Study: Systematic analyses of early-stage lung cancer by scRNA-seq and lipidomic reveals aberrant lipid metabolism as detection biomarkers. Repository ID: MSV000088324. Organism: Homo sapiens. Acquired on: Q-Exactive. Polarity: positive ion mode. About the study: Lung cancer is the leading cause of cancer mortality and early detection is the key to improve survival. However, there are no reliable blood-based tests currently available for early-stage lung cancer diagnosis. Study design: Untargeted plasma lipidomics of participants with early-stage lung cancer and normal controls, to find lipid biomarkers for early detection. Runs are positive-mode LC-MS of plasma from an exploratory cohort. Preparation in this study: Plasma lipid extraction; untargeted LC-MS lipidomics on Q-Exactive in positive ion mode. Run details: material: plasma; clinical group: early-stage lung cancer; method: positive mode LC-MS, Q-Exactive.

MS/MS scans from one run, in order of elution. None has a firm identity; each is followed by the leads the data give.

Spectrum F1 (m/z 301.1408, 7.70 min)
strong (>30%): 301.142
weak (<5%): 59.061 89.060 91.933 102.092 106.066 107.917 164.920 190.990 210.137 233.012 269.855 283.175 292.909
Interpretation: By mass alone: 89.060 C4H9O2+, 59.061 C2H7N2+.

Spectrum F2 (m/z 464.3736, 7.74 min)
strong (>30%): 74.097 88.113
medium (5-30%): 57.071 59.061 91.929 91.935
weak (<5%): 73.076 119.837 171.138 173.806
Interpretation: Best ion formula, uncertain: C28H50NO4+. This scan alone may not settle the call. Estimated probability 0.73.
Peaks: 57.071 C4H9+ | 74.097 C4H12N+ | 88.113 C5H14N+ | 171.138 C10H19O2+

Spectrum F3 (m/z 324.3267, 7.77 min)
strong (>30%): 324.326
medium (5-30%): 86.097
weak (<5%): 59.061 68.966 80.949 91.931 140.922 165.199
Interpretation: [M+H]+ of C21H41NO; a weak lead is 1-piperidin-1-ylhexadecan-1-one, CCCCCCCCCCCCCCCC(=O)N1CCCCC1 or something close to it.

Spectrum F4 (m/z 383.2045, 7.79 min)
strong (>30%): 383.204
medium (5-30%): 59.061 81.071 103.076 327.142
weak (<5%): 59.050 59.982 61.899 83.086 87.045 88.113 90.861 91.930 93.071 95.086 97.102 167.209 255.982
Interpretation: Tentatively Tributyl citrate, CCCCOC(=O)CC(O)(CC(=O)OCCCC)C(=O)OCCCC (C18H32O7, [M+Na]+). This scan alone may not settle the call. Estimated probability 0.68.
Peaks: 59.050 C3H7O+ | 81.071 C6H9+ | 83.086 C6H11+ | 87.045 C4H7O2+ | 93.071 C7H9+ | 95.086 C7H11+ | 97.102 C7H13+ | 103.076 C5H11O2+ | 327.142 C14H24NaO7+ (loss of C4H8) | 383.204 C18H32NaO7+ precursor
Candidates for C18H32O7 [M+Na]+, with the chance of each: Tributyl citrate, CCCCOC(=O)CC(O)(CC(=O)OCCCC)C(=O)OCCCC: 0.68 | none of these: 0.32

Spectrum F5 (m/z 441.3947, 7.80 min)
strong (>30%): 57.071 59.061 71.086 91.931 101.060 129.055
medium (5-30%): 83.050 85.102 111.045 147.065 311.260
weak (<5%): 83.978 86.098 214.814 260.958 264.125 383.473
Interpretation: Ion C27H53O4+, likely [M+H]+ of C27H52O4; structure open. Estimated probability 0.88.
Peaks: 57.071 C4H9+ | 71.086 C5H11+ | 83.050 C5H7O+ | 85.102 C6H13+ | 101.060 C5H9O2+ | 111.045 C6H7O2+ | 129.055 C6H9O3+ | 147.065 C6H11O4+ | 311.260 C19H35O3+ (loss of C8H18O)
Candidates for C27H52O4 [M+H]+, with the chance of each: CCCCCCCCCCCCCOC(=O)CCCCC(=O)OCCCCCCCC (in silico): 0.14 | none of these: 0.86

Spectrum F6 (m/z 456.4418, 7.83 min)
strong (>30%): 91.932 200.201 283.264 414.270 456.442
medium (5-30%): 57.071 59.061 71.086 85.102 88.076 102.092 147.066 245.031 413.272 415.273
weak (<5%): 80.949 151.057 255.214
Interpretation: By mass alone: 88.076 C4H10NO+, 85.102 C6H13+, 71.086 C5H11+, 59.061 C2H7N2+, 57.071 C4H9+.

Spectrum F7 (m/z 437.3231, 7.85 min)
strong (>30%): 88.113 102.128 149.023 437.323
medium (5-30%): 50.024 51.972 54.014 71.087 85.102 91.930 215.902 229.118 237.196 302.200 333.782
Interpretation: By mass alone: 102.128 C6H16N+, 88.113 C5H14N+, 85.102 C6H13+, 71.087 C5H11+.

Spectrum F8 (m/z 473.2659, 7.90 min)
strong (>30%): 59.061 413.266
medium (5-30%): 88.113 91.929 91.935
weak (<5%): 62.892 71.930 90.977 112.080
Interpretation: By mass alone: 88.113 C5H14N+, 59.061 C2H7N2+. Ranked ion formulas (unconfirmed): C26H37N2O6+, score 0.10.

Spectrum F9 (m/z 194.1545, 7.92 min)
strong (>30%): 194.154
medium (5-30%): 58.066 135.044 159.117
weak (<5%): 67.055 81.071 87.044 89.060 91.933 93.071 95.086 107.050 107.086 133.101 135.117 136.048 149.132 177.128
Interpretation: Ion C12H20NO+, likely [M+H]+ of C12H19NO; structure open.

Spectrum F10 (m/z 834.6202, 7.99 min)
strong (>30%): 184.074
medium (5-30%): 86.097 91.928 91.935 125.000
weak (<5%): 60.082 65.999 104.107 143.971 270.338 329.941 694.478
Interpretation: Best ion formula, uncertain: C45H89NO10P+. Estimated probability 0.88.
Peaks: 86.097 C5H12N+ | 125.000 C2H6O4P+ | 184.074 C5H15NO4P+

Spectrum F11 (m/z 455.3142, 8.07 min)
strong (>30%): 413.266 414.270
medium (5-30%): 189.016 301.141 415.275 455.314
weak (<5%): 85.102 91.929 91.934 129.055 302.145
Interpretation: Best ion formula, uncertain: C27H44NaO4+. Estimated probability 0.58.
Peaks: 189.016 C8H6NaO4+ | 301.141 C16H22NaO4+ (loss of C11H22) | 413.266 C24H38NaO4+ (loss of C3H6) | 455.314 C27H44NaO4+ precursor
Candidates for C27H44O4 [M+Na]+, with the chance of each: 1-O-hexadecyl 2-O-propan-2-yl benzene-1,2-dicarboxylate, CCCCCCCCCCCCCCCCOC(=O)c1ccccc1C(=O)OC(C)C: 0.29 | none of these: 0.71

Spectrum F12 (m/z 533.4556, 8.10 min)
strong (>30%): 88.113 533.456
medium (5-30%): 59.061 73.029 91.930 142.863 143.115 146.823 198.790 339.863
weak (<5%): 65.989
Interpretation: Ion formula C32H62NaO4+; adduct and structure open. This ion alone may not settle the call. Much of the strong signal is not assigned to this ion.

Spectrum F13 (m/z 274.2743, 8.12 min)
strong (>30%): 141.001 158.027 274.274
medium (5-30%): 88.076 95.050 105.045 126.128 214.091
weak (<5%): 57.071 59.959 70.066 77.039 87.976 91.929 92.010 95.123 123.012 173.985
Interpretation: Ion formula C16H36NO2+; adduct and structure open. Much of the strong signal is not assigned to this ion.

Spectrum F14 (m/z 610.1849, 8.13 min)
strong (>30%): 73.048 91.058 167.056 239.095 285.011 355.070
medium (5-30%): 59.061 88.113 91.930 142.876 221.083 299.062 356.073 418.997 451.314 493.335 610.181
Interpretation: Reads as siloxane background ion. Estimated probability 0.95.

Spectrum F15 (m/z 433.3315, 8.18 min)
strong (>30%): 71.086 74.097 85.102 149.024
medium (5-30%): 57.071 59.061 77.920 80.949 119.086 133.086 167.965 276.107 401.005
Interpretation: Ion C27H45O4+, likely [M+H]+ of C27H44O4; structure open. Likely class: Benzene and substituted derivatives. Estimated probability 0.89.
Peaks: 57.071 C4H9+ | 71.086 C5H11+ | 85.102 C6H13+ | 119.086 C9H11+ | 149.024 C8H5O3+
Candidates for C27H44O4 [M+H]+, with the chance of each: CC(C)CCCCCCCOC(=O)c1ccccc1C(=O)OCCCCCCC(C)C: 0.14 | 2-O-decyl 1-O-nonyl benzene-1,2-dicarboxylate, CCCCCCCCCCOC(=O)c1ccccc1C(=O)OCCCCCCCCC: 0.09 | none of these: 0.77

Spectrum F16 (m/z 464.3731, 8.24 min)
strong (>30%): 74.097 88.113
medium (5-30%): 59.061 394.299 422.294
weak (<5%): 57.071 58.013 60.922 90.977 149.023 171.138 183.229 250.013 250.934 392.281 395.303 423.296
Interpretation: Best ion formula, uncertain: C28H50NO4+. Estimated probability 0.85.
Peaks: 74.097 C4H12N+ | 88.113 C5H14N+ | 392.281 C23H38NO4+ (loss of C5H12) | 394.299 C23H40NO4+ (loss of C5H10)

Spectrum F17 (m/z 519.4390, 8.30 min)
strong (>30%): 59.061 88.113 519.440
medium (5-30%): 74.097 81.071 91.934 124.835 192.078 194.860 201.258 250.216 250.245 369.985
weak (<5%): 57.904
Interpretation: Ion formula C31H60NaO4+; adduct and structure open. This ion alone may not settle the call.

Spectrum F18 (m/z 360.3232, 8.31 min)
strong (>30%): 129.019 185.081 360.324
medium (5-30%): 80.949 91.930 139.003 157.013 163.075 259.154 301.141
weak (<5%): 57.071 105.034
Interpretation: Ion formula C22H43NNaO+; adduct and structure open. This ion alone may not settle the call.

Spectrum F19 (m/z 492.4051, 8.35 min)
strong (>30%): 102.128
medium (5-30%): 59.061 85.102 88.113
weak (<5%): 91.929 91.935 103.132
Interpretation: Best ion formula, uncertain: C30H54NO4+. Estimated probability 0.65.
Peaks: 85.102 C6H13+ | 88.113 C5H14N+ | 102.128 C6H16N+

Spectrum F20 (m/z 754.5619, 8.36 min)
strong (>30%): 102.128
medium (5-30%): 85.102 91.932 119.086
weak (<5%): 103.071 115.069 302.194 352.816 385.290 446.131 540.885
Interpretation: By mass alone: 119.086 C9H11+, 102.128 C6H16N+, 85.102 C6H13+. Ranked ion formulas (unconfirmed): C46H76NO7+, score 0.17; C39H81NO10P+, score 0.12.

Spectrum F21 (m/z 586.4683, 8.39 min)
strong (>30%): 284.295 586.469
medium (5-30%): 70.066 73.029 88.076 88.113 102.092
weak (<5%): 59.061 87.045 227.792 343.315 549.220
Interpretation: By mass alone: 88.113 C5H14N+, 88.076 C4H10NO+, 73.029 C3H5O2+, 70.066 C4H8N+.

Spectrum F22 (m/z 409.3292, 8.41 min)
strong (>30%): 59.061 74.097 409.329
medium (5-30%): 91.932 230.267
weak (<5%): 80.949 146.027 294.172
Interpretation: By mass alone: 74.097 C4H12N+, 59.061 C2H7N2+.

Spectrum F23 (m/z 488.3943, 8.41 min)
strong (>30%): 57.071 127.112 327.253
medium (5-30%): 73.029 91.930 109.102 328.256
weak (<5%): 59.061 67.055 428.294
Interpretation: Best ion formula, uncertain: C27H54NO6+.
Peaks: 57.071 C4H9+ | 73.029 C3H5O2+ | 109.102 C8H13+ | 127.112 C8H15O+ | 327.253 C19H35O4+ (loss of C8H19NO2)

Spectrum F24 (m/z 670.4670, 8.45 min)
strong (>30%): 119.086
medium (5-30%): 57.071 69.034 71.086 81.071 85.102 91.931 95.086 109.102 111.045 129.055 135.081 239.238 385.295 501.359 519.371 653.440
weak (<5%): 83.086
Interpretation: Ion C40H64NO7+, likely [M+NH4]+ of C40H60O7; structure open. Estimated probability 0.81.
Peaks: 57.071 C4H9+ | 69.034 C4H5O+ | 71.086 C5H11+ | 81.071 C6H9+ | 85.102 C6H13+ | 95.086 C7H11+ | 109.102 C8H13+ | 111.045 C6H7O2+ | 119.086 C9H11+ | 129.055 C6H9O3+ | 135.081 C9H11O+ | 239.238 C16H31O+ | 385.295 C22H41O5+ | 501.359 C31H49O5+ (loss of C9H15NO2) | 519.371 C31H51O6+ (loss of C9H13NO) | 653.440 C40H61O7+ (loss of NH3)

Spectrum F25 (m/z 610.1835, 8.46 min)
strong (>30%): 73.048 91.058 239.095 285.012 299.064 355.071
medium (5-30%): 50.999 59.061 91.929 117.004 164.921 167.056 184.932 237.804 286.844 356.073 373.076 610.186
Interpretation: Reads as siloxane background ion. Estimated probability 0.95.
